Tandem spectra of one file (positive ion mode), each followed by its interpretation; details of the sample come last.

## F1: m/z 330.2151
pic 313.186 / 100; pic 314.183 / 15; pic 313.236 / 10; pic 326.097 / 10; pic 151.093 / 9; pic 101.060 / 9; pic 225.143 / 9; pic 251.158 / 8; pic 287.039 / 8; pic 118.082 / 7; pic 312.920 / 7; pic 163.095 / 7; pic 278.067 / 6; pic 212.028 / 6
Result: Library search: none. No confident formula. Mass differences fit NH3 to 313.186. RT 1.9 min.

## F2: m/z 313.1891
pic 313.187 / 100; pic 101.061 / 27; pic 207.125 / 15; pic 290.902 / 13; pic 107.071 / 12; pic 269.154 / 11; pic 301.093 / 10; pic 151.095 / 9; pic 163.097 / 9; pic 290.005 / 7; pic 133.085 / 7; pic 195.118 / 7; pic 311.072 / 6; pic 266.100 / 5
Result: Ion C13H29O8+, likely [M+H]+ of C13H28O8; structure open. Likely class: Glycerolipids. A better scan would help confirm this. RT 1.9 min.
Ranked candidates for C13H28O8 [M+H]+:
OCCOCCOCCOCC(O)COCCOCCO (in silico), p=0.08
pentaerythritol ethoxylate (3/4 EO/OH), OCCOCC(COCCO)(COCCO)COCCO, p=0.05
something else, p=0.87
Peak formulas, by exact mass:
101.061 C5H9O2+
107.071 C4H11O3+
133.085 C6H13O3+
151.095 C6H15O4+
163.097 C7H15O4+
207.125 C9H19O5+
313.187 C13H29O8+ precursor

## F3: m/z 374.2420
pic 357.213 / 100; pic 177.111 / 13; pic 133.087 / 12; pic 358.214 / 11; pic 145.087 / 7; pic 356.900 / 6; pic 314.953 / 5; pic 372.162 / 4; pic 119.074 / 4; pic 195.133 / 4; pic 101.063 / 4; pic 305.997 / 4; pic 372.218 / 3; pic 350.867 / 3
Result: Ion formula probably C15H36NO9+. Another ion of the same compound would help confirm this. RT 2.2 min.
Peak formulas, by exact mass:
133.087 C6H13O3+
145.087 C7H13O3+
177.111 C8H17O4+
357.213 C15H33O9+ (NH3 lost)

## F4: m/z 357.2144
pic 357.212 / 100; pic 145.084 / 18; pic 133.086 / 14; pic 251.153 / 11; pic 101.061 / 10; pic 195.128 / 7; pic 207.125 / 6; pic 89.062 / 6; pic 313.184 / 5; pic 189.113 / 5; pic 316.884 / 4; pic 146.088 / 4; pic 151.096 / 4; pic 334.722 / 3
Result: Ion formula probably C15H33O9+. A better scan would help confirm this. RT 2.2 min.

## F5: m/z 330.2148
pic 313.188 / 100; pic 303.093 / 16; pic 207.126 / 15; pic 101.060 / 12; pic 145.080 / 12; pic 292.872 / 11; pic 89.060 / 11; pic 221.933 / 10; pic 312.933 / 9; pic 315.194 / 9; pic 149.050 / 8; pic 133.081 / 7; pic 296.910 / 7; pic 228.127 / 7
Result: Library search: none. No confident formula. Mass differences fit NH3 to 313.188. Fragments with one fitting formula: 89.060 C4H9O2+. RT 1.9 min.

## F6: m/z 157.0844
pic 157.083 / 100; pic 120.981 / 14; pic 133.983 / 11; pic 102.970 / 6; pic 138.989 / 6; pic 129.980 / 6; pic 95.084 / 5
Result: Ion formula probably C6H14NaO3+. A better scan would help confirm this. RT 2.0 min.

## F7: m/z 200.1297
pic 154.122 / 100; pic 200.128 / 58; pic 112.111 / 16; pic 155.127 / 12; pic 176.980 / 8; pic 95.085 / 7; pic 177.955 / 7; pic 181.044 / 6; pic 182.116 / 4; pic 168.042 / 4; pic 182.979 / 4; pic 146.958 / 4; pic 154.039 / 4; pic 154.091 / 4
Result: Ion C10H18NO3+, likely [M+H]+ of C10H17NO3; structure open. A better scan would help confirm this. RT 2.0 min.
Ranked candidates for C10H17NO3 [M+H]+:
1-acetamido-4-methylcyclohexane-1-carboxylic acid, CC(=O)NC1(C(=O)O)CCC(C)CC1, p=0.13
something else, p=0.87
Peak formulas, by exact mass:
95.085 C7H11+
112.111 C7H14N+ (C3H4O3 lost)
154.122 C9H16NO+ (CH2O2 lost)
182.116 C10H16NO2+ (H2O lost)
200.128 C10H18NO3+ precursor

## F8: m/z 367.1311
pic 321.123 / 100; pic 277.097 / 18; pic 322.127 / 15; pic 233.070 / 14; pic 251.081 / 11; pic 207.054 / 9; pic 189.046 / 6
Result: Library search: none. Tentative formulas, best first: C17H23N2O5S+ (score 0.34, explains 87%). Mass differences fit CH2O2 to 321.123. RT 2.1 min.

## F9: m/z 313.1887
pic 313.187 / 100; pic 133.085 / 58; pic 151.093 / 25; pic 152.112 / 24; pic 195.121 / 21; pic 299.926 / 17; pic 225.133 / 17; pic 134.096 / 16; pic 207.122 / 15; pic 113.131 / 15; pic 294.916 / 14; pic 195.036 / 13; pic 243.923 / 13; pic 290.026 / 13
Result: Composition C13H29O8+; not identified further. A better scan would help confirm this. RT 1.9 min.

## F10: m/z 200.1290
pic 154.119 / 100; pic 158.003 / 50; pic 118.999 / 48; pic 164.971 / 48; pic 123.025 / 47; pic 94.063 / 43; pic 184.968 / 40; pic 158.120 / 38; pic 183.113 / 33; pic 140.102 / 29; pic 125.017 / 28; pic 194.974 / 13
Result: Composition C10H18NO3+; not identified further. A better scan would help confirm this. Much of the strong signal is not assigned to this ion. RT 2.1 min.

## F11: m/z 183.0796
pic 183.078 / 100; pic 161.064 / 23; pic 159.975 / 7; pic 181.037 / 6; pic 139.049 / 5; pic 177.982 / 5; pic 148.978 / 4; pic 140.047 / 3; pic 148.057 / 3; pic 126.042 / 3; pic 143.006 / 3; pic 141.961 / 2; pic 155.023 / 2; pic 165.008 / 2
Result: Likely inorganic or metal-containing ion. A better scan would help confirm this. RT 2.3 min.

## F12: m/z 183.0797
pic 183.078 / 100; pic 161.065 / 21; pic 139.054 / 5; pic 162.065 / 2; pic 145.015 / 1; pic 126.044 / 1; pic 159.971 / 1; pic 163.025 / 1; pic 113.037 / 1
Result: Likely inorganic or metal-containing ion. A better scan would help confirm this. RT 2.3 min.

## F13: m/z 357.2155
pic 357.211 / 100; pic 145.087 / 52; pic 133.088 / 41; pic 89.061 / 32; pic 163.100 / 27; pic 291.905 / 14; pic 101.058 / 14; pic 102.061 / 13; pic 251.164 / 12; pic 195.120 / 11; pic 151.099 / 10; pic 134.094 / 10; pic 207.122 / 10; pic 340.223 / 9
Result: Ion formula probably C15H33O9+. A better scan would help confirm this. RT 2.2 min.

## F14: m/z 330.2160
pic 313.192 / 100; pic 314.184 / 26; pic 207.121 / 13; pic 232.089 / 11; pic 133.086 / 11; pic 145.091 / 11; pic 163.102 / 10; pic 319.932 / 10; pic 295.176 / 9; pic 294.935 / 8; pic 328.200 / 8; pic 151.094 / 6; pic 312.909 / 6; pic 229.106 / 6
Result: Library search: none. Tentative formulas, best first: C19H28N3O2+ (score 0.61, explains 40%); C17H29N3NaO2+ (score 0.12, explains 55%). If right, neutral C19H27N3O2, [M+H]+. If C19H28N3O2+: fragments: 314.184 C18H24N3O2+, 313.192 C19H25N2O2+. Mass differences fit NH3 to 313.192. RT 1.9 min.

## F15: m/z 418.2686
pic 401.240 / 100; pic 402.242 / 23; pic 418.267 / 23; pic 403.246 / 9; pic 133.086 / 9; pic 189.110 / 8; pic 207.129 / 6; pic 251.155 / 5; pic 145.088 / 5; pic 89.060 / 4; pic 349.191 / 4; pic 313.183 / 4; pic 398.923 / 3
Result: Ion C17H40NO10+, likely [M+NH4]+ of C17H36O10; structure open. Likely class: Glycerolipids. RT 2.3 min.
Ranked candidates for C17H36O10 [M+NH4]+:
OCCOCCOCCOCCOCC(O)COCCOCCOCCO (in silico), p=0.06
OCCOCCOCCOCCOCCOCC(O)COCCOCCO (in silico), p=0.05
something else, p=0.89
Peak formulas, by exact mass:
89.060 C4H9O2+
133.086 C6H13O3+
145.088 C7H13O3+
401.240 C17H37O10+ (NH3 lost)
418.267 C17H40NO10+ precursor

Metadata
Organism or sample type: Homo sapiens
Instrument: maXis
Study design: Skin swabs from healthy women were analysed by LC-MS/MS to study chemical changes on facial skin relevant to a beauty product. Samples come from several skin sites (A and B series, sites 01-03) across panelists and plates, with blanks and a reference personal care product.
Method: C18 reverse phase, ESI positive, maXis
Extract: ethanol-water 1:1
Material: facial skin swab
Clinical group: healthy
Title: Shiseido skin samples
